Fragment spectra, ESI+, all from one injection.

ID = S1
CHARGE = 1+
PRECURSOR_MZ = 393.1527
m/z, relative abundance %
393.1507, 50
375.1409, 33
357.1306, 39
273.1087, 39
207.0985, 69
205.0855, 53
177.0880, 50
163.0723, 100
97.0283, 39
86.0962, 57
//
Ranked ion formulas (unconfirmed): C19H22N4NaO4+, score 0.19. Losses from the precursor: 2 H2O to 357.1306. Low-mass fragments fit 97.0283 C5H5O2+, 86.0962 C5H12N+. Commonly read as 86.0962 (leucine or isoleucine immonium), though other structures fit. Retention time: 3.6 min.

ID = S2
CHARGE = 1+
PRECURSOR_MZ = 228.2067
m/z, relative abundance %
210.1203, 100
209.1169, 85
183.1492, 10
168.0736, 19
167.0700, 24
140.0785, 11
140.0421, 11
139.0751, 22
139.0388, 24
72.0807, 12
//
Composition C12H26N3O+; not identified further. This scan alone may not settle the call. Much of the strong signal is not assigned to this ion. Retention time: 3.6 min.

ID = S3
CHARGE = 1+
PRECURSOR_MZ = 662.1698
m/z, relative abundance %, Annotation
323.0753, 46, C15H15O8+
306.0682, 8, 
305.0648, 79, C15H13O7+
269.0439, 15, C15H9O5+
263.0545, 32, C13H11O6+
262.0786, 9, 
261.0753, 100, C14H13O5+
245.0438, 6, C13H9O5+
243.0648, 11, C14H11O4+
219.0647, 24, C12H11O4+
//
C30H32NO16+; most likely C15H14O8 as [2M+NH4]+. No structure assigned. This ion alone may not settle the call. Retention time: 3.6 min.

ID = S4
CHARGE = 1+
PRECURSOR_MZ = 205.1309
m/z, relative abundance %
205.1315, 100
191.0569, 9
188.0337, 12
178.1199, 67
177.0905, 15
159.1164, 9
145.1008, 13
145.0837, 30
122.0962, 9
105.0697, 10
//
Best ion formula, uncertain: C10H18N2NaO+. This scan alone may not settle the call. Retention time: 3.6 min.

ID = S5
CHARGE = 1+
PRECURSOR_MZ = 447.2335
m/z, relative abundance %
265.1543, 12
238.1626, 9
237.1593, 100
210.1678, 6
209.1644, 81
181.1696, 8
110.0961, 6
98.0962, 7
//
Ranked ion formulas (unconfirmed): C20H35N2O9+, score 0.16. Low-mass fragments fit 110.0961 C7H12N+, 98.0962 C6H12N+. Retention time: 3.6 min.

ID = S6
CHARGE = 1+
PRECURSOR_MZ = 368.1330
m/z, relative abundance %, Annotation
351.0863, 12, 
332.1130, 16, C17H18NO6+ (loss of 2 H2O)
327.0469, 18, 
227.0814, 38, 
210.1121, 67, C11H16NO3+
209.1285, 40, 
198.1120, 17, C10H16NO3+
168.0649, 12, C8H10NO3+
154.0495, 100, C7H8NO3+
96.0807, 12, C6H10N+
//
Best ion formula, uncertain: C17H22NO8+. Retention time: 3.6 min.

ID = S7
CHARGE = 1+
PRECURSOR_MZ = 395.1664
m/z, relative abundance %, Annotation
395.1659, 45, C18H28NaO8+ precursor
377.1560, 25, C18H26NaO7+ (loss of H2O)
360.1490, 13, 
359.1456, 100, 
276.1281, 9, 
275.1248, 96, C14H20NaO4+
241.1217, 4, C16H17O2+
125.0207, 24, C4H6NaO3+
123.0438, 5, C7H7O2+
//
C18H28NaO8+; most likely C18H28O8 as [M+Na]+. No structure assigned. Retention time: 3.6 min.

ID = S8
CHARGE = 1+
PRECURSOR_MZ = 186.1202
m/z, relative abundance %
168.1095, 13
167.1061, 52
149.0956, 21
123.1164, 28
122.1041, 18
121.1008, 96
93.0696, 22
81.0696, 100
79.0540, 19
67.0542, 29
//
C10H17O3+; most likely C10H16O3 as [M+H]+. No structure assigned. What was isolated is the M+1 isotope of that ion. Retention time: 3.6 min.

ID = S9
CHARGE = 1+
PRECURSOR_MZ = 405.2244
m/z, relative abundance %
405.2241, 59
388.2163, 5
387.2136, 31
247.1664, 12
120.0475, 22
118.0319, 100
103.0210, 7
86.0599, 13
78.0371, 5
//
C21H34NaO6+; most likely C21H34O6 as [M+Na]+. No structure assigned. Retention time: 3.6 min.

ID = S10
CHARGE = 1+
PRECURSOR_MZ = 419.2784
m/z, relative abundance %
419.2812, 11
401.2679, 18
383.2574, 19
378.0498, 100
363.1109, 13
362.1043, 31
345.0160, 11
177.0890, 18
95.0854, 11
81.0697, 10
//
Best ion formula, uncertain: C25H39O5+. This scan alone may not settle the call. Much of the strong signal is not assigned to this ion. Retention time: 3.6 min.

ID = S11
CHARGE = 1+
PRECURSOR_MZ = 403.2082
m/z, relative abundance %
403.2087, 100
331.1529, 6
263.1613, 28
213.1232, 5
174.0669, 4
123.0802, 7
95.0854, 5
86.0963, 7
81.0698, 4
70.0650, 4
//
Low-mass fragments fit 123.0802 C8H11O+, 95.0854 C7H11+, 86.0963 C5H12N+, 81.0698 C6H9+, 70.0650 C4H8N+. Commonly read as 86.0963 (leucine or isoleucine immonium), though other structures fit. Retention time: 3.6 min.

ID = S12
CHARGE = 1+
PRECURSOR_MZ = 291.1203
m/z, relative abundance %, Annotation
291.1201, 100, C14H20NaO5+ precursor
273.0751, 19, 
223.0961, 30, C12H15O4+ (loss of C2H5NaO)
193.0493, 16, C10H9O4+ (loss of C4H11NaO)
179.1063, 47, C11H15O2+
167.0336, 15, C8H7O4+
123.0802, 30, C8H11O+
123.0439, 16, C7H7O2+
95.0854, 38, C7H11+
81.0698, 25, C6H9+
//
Best ion formula, uncertain: C14H20NaO5+. This scan alone may not settle the call. Retention time: 3.7 min.

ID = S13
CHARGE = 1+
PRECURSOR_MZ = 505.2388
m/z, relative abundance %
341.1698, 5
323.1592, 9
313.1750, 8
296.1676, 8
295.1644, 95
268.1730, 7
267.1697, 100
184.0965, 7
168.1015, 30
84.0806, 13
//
Ranked ion formulas (unconfirmed): C22H37N2O11+, score 0.66; C23H41N2O6S2+, score 0.25. Top candidate: [M+H]+ of C22H36N2O11. Assuming C22H37N2O11+: main product ions: 341.1698 C16H25N2O6+, 323.1592 C16H23N2O5+, 313.1750 C15H25N2O5+, 295.1644 C15H23N2O4+, 267.1697 C14H23N2O3+, 184.0965 C9H14NO3+, 168.1015 C9H14NO2+, 84.0806 C5H10N+. Retention time: 3.7 min.

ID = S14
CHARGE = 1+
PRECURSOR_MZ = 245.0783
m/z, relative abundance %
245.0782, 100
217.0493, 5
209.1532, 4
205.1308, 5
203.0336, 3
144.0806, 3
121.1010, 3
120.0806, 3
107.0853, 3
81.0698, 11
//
Low-mass fragments fit 121.1010 C9H13+, 107.0853 C8H11+, 81.0698 C6H9+. Retention time: 3.7 min.

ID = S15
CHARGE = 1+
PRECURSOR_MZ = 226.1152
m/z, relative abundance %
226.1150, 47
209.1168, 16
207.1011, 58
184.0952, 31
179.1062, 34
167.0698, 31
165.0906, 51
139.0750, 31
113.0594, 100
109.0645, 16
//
C12H17O4+; most likely C12H16O4 as [M+H]+. No structure assigned. What was isolated is the M+1 isotope of that ion. Retention time: 3.7 min.

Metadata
Acquired on: Q Exactive
Study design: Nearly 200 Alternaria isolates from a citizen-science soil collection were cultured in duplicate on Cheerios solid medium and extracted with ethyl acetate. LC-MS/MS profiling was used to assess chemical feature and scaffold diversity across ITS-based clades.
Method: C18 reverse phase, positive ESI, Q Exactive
Run type: pooled QC
Title: Chemical and Genetic Fungal Diversity
